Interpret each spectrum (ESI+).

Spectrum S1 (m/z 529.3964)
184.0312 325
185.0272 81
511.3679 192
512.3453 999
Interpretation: Best ion formula, uncertain: C32H53N2O4+. This scan alone may not settle the call. Some main peaks are unassigned, so the spectrum may be mixed. Observed at 7.8 min.

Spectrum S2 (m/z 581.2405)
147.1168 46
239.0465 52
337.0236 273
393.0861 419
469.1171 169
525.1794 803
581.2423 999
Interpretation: Precursor loses C4H8 to 525.1794. Low-mass fragments fit 147.1168 C11H15+. Formula: undetermined. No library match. Observed at 7.8 min.

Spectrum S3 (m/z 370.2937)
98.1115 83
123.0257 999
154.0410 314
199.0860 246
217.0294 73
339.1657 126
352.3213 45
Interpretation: Best ion formula, uncertain: C21H40NO4+. This scan alone may not settle the call. Some main peaks are unassigned, so the spectrum may be mixed. Observed at 8.0 min.

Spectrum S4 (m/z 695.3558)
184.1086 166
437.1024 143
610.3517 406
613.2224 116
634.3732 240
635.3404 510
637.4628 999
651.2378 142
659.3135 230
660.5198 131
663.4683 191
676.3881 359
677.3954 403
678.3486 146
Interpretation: Best ion formula, uncertain: C35H57N2O8P2+. This ion alone may not settle the call. Observed at 8.1 min.

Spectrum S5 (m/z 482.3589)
104.1067 999 C5H14NO+
124.9997 42 C2H6O4P+
184.0732 231 C5H15NO4P+
482.3600 710 C24H53NO6P+ (precursor)
Interpretation: Probably LPC O-16:0, C24H52NO6P, as [M+H]+. (p = 0.84). Observed at 8.1 min.

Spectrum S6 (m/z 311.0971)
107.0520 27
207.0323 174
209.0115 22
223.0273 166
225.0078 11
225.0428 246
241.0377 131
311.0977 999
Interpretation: Reads as siloxane background ion. (p = 0.95). Observed at 8.2 min.

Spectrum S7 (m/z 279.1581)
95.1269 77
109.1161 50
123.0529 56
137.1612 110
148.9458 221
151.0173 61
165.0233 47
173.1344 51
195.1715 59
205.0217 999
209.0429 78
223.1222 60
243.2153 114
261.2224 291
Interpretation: Composition C16H23O4+; not identified further. This scan alone may not settle the call. Some main peaks are unassigned, so the spectrum may be mixed. Observed at 8.3 min.

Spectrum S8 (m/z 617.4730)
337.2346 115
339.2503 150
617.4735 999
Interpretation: Best ion formula, uncertain: C36H66NaO6+. (p = 0.68). Observed at 8.3 min.

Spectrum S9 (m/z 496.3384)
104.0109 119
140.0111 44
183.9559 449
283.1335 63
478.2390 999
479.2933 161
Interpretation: Best ion formula, uncertain: C24H51NO7P+. Some main peaks are unassigned, so the spectrum may be mixed. Observed at 8.4 min.

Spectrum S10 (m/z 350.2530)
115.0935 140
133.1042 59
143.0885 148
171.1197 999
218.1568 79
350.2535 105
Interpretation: Formula candidates: C18H40NOS2+ (82% of fragment height). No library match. Observed at 8.5 min.

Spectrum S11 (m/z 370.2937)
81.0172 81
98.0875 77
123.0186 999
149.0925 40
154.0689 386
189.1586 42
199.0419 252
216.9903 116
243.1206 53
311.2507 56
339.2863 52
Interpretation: Best ion formula, uncertain: C21H40NO4+. This scan alone may not settle the call. Some main peaks are unassigned, so the spectrum may be mixed. Observed at 8.6 min.

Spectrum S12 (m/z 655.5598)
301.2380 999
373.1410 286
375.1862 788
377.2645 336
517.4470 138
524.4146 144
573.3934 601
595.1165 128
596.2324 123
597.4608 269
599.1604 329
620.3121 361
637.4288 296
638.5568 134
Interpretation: Best ion formula, uncertain: C38H75N2O6+. This scan alone may not settle the call. Observed at 8.7 min.

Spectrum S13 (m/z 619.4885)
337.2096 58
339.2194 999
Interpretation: Best ion formula, uncertain: C36H68NaO6+. This scan alone may not settle the call. Observed at 8.7 min.

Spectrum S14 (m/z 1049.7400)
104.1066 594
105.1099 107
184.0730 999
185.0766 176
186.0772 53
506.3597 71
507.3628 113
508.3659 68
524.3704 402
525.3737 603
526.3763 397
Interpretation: Best ion formula, uncertain: C52H109N2O14P2+. The selected precursor is its M+2 isotope peak. (p = 0.80). Observed at 9.0 min.

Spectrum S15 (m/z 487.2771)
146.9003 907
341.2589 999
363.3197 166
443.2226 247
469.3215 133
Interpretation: Best ion formula, uncertain: C23H45NaO7P+. This scan alone may not settle the call. Observed at 9.0 min.

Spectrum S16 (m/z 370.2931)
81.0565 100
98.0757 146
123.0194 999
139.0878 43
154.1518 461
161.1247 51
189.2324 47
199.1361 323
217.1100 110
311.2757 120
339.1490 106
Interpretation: Best ion formula, uncertain: C21H40NO4+. This scan alone may not settle the call. Some main peaks are unassigned, so the spectrum may be mixed. Observed at 9.1 min.

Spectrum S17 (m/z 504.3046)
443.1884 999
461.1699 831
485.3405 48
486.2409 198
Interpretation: Composition C23H48NNaO7P+; not identified further. This scan alone may not settle the call. Some main peaks are unassigned, so the spectrum may be mixed. Observed at 9.3 min.

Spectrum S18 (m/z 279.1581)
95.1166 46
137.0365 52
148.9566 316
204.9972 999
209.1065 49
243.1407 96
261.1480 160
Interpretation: Composition C16H23O4+; not identified further. This scan alone may not settle the call. Some main peaks are unassigned, so the spectrum may be mixed. Observed at 9.4 min.

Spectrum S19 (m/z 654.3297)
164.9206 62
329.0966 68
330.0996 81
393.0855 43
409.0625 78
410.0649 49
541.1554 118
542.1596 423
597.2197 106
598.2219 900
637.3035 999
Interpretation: Best ion formula, uncertain: C33H54NO8P2+. This spectrum alone may not be enough to confirm it. Some main peaks are unassigned, so the spectrum may be mixed. Observed at 9.5 min.

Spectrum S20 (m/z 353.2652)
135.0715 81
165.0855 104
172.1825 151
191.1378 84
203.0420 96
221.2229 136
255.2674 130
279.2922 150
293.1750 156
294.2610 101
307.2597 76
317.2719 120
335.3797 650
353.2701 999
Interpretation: Precursor loses CH2O2 to 307.2597, C5H8O4 to 221.2229. Formula: undetermined. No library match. Observed at 9.6 min.

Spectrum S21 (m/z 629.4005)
198.9848 359 C5H4NaO7+
453.3206 999 C26H45O6+ (C9H13NaO2 lost)
454.3186 82
Interpretation: C35H58NaO8+; most likely C35H58O8 as [M+Na]+. No structure assigned. This scan alone may not settle the call. (p = 0.88). Observed at 9.7 min.
Chance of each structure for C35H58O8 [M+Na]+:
  Cc1c(C)c2c(c(C)c1OC1OC(C(=O)O)C(O)C(O)C1O)CCC(C)(CCCC(C)CCCC(C)CCCC(C)C)O2 (in silico) (11%)
  none of these (89%)

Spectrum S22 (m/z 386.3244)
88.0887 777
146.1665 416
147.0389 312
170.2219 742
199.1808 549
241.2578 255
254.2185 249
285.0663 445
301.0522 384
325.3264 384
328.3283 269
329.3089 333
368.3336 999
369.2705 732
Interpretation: Best ion formula, uncertain: C22H44NO4+. Observed at 9.8 min.

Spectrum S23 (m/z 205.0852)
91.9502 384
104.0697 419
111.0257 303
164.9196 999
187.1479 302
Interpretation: Best ion formula, uncertain: C12H13O3+. This scan alone may not settle the call. Observed at 9.8 min.

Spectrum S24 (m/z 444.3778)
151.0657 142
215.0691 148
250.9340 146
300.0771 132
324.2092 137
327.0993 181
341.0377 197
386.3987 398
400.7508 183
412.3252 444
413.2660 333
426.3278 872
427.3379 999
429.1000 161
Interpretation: Reads as siloxane background ion. This scan alone may not settle the call. (p = 0.93). Observed at 9.8 min.

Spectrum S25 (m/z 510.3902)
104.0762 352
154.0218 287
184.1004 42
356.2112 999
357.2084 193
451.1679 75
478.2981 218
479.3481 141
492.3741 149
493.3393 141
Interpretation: Best ion formula, uncertain: C26H57NO6P+. This scan alone may not settle the call. Observed at 9.9 min.

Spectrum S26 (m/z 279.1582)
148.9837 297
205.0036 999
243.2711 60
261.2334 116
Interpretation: Composition C16H23O4+; not identified further. This scan alone may not settle the call. Some main peaks are unassigned, so the spectrum may be mixed. Observed at 9.9 min.

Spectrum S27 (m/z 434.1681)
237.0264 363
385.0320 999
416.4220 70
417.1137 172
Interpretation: Best ion formula, uncertain: C22H26F2N3O2S+. This scan alone may not settle the call. Some main peaks are unassigned, so the spectrum may be mixed. Observed at 9.9 min.

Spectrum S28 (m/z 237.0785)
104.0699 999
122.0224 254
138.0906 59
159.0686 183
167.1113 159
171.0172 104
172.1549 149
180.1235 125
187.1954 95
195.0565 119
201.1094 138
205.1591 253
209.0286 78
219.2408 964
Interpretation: Formula: undetermined. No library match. Observed at 10.0 min.

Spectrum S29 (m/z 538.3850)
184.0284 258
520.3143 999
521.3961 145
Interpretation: Best ion formula, uncertain: C27H57NO7P+. Some main peaks are unassigned, so the spectrum may be mixed. Observed at 10.0 min.

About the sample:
Source: Homo sapiens
Mass spectrometer: LTQ Velos ETD
Material: blood plasma
Clinical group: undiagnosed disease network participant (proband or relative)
Method: LC-MS/MS lipidomics positive mode
Study: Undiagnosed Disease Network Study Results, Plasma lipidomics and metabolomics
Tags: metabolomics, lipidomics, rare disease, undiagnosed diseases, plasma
